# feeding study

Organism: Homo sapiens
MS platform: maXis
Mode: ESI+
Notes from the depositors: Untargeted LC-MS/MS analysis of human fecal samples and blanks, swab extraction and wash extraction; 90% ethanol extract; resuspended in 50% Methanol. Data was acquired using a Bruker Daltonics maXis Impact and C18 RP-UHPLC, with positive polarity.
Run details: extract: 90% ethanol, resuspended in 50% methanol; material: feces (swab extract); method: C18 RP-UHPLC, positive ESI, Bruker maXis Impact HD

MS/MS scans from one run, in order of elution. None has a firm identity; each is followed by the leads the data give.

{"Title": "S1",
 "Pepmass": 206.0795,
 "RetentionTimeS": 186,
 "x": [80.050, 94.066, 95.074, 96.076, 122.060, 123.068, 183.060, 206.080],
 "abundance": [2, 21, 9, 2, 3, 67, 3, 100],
 "ann": ["", "C6H8N+", "", "", "C7H8NO+ loss of C2H5NaO2", "", "", "precursor"]}
ID: Likely formula C9H13NO3 ([M+Na]+, ion C9H13NNaO3+). This ion alone may not settle the call. Confidence 0.73.

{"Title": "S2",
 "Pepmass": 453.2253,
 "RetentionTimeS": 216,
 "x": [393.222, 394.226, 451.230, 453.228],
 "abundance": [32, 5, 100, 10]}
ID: Best ion formula, uncertain: C19H37N2O8S+. This scan alone may not settle the call. Some main peaks are unassigned, so the spectrum may be mixed.

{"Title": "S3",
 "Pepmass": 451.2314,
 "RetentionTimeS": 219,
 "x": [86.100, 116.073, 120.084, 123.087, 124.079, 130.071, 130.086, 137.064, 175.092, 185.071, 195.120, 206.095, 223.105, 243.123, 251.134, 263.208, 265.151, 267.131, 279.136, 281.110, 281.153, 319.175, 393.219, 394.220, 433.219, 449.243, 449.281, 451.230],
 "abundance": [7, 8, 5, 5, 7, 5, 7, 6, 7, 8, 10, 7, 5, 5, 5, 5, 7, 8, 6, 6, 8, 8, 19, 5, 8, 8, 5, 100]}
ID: Precursor loses H2O to 433.219. Candidate ion formulas, none certain: C23H30F3N4O2+, score 0.11.
